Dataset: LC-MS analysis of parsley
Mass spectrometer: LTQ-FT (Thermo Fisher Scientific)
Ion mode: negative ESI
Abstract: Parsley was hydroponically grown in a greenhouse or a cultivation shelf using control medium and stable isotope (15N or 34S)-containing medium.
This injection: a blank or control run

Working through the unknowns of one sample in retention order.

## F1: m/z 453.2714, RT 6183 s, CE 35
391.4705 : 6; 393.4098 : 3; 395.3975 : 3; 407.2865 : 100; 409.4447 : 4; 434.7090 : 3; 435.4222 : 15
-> Formula candidates: C23H41N4OS2-, score 0.37. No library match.

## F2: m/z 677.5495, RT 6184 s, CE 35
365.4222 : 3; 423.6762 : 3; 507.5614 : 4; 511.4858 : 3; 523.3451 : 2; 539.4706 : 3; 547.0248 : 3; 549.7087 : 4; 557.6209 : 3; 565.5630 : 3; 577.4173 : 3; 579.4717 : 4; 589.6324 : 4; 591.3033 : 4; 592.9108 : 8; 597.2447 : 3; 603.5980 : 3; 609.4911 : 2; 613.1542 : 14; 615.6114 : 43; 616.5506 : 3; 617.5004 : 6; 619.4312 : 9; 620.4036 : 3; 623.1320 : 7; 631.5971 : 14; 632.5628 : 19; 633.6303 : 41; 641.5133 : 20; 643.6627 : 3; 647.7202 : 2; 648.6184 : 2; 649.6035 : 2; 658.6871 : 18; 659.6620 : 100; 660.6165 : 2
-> Reads as inorganic or metal-containing ion.

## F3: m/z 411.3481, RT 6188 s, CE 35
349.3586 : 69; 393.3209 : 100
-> Best ion formula, uncertain: C25H47O4-. Much of the strong signal is not assigned to this ion.

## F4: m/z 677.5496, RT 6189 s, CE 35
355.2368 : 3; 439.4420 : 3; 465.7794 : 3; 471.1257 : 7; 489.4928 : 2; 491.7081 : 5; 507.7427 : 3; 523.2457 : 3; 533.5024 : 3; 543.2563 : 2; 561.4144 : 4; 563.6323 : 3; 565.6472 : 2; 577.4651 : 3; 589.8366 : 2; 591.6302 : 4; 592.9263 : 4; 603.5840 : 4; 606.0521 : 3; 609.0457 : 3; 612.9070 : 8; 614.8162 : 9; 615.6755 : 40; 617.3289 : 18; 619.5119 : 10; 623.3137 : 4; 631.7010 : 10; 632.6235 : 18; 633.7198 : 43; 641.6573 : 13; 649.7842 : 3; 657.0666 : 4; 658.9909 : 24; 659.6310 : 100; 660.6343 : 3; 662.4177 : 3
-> Reads as inorganic or metal-containing ion.

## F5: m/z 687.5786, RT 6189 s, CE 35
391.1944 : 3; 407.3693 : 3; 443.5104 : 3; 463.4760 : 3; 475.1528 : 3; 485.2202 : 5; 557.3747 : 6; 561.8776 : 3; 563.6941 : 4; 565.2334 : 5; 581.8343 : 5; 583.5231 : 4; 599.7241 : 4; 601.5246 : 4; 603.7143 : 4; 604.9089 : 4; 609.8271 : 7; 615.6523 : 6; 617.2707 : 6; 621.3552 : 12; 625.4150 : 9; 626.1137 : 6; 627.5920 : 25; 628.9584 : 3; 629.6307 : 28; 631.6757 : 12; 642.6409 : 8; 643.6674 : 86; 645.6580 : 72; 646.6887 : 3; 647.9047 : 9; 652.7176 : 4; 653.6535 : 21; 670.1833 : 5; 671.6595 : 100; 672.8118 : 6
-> Reads as inorganic or metal-containing ion.

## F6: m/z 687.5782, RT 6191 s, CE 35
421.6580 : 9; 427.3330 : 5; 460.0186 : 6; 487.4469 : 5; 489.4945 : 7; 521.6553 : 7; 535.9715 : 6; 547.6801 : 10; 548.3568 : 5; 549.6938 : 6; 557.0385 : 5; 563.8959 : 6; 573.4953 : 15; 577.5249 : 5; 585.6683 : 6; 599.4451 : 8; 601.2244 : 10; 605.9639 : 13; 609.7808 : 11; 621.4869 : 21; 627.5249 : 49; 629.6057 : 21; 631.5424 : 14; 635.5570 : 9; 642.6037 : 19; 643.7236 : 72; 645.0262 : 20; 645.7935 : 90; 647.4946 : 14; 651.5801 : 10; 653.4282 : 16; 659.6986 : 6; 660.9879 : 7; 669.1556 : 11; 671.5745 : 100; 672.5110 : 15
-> Reads as inorganic or metal-containing ion.

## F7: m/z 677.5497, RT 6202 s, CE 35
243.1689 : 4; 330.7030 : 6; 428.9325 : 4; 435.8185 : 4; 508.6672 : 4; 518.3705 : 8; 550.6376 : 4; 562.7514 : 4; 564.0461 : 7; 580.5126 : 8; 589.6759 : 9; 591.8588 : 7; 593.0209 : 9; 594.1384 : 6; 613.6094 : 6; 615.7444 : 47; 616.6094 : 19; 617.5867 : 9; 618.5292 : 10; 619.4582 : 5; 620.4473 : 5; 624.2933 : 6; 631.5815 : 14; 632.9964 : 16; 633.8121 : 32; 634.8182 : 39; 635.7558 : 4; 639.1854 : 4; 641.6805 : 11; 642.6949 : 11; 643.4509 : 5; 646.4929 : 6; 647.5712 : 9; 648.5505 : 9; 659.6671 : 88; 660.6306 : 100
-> Reads as inorganic or metal-containing ion.

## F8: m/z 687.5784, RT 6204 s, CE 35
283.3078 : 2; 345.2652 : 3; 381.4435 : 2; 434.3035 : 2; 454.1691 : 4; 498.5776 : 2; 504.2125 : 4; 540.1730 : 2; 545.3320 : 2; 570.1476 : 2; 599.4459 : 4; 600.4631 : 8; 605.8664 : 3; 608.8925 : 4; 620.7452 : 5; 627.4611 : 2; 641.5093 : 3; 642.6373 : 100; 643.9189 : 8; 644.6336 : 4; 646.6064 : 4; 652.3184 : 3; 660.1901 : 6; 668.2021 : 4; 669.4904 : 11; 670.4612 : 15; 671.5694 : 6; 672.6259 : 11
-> Reads as inorganic or metal-containing ion. A better scan would help confirm this.

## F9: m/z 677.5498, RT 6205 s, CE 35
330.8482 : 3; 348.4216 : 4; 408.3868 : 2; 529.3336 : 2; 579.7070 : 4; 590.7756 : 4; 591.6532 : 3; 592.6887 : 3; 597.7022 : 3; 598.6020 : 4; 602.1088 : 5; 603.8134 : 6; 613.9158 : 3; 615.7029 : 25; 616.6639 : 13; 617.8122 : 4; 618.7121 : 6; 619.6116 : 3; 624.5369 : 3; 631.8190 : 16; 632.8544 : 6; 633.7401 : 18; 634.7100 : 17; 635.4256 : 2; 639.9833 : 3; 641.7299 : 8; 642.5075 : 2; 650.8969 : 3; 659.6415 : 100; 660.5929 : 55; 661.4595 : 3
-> Reads as inorganic or metal-containing ion.

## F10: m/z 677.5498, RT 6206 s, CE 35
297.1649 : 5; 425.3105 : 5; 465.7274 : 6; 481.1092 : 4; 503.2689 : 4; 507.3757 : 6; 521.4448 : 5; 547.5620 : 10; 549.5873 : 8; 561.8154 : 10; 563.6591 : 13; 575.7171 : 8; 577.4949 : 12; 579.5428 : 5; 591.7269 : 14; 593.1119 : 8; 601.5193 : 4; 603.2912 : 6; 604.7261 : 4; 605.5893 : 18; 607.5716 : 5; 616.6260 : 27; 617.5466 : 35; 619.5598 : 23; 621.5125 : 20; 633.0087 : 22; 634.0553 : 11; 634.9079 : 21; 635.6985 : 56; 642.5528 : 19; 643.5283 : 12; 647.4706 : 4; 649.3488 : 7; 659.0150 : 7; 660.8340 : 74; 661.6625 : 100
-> Reads as inorganic or metal-containing ion.

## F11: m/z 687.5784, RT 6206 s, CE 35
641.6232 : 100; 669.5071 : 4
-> Reads as inorganic or metal-containing ion. A better scan would help confirm this.

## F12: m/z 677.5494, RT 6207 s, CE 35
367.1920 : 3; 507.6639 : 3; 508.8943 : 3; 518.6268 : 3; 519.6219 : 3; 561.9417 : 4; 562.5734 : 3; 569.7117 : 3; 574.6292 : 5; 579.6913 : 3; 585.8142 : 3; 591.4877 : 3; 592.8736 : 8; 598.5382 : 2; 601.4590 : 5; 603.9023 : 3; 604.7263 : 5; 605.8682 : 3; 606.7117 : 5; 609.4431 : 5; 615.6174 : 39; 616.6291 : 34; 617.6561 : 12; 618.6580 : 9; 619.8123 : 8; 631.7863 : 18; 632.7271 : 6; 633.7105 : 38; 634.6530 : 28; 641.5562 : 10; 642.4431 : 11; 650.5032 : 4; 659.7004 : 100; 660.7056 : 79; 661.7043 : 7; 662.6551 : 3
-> Reads as inorganic or metal-containing ion.

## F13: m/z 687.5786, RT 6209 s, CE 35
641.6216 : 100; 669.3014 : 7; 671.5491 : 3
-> Reads as inorganic or metal-containing ion.

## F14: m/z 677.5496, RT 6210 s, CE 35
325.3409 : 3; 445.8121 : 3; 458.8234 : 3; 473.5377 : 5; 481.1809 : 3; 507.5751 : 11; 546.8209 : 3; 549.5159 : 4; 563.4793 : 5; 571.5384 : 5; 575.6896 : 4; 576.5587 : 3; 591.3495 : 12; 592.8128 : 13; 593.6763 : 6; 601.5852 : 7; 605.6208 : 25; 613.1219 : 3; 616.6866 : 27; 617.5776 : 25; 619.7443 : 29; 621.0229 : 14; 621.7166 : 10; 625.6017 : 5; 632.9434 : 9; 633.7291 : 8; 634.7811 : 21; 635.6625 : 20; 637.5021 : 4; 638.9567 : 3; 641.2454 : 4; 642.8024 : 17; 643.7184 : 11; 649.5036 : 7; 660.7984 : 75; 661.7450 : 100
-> Reads as inorganic or metal-containing ion.

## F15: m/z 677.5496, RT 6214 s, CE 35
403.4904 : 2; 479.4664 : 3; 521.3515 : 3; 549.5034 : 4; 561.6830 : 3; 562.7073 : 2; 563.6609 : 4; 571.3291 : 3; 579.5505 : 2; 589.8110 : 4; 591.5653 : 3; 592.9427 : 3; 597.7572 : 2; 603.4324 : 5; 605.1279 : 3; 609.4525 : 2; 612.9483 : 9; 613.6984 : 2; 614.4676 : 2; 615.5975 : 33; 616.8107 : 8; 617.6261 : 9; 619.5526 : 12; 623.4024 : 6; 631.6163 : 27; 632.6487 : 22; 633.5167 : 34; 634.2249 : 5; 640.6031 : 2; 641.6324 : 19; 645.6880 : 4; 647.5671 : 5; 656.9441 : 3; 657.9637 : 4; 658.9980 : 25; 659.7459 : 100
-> Reads as inorganic or metal-containing ion.

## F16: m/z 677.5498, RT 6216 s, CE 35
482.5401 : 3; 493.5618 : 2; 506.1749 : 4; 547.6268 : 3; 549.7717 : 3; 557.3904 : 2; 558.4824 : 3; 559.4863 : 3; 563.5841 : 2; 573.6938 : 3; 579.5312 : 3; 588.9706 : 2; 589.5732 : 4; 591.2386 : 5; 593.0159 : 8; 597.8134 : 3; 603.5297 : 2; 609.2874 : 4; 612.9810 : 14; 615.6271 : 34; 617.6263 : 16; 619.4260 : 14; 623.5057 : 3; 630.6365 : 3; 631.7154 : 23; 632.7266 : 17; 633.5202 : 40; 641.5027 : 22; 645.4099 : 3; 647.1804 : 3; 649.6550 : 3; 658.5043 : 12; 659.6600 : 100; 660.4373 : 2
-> Reads as inorganic or metal-containing ion.
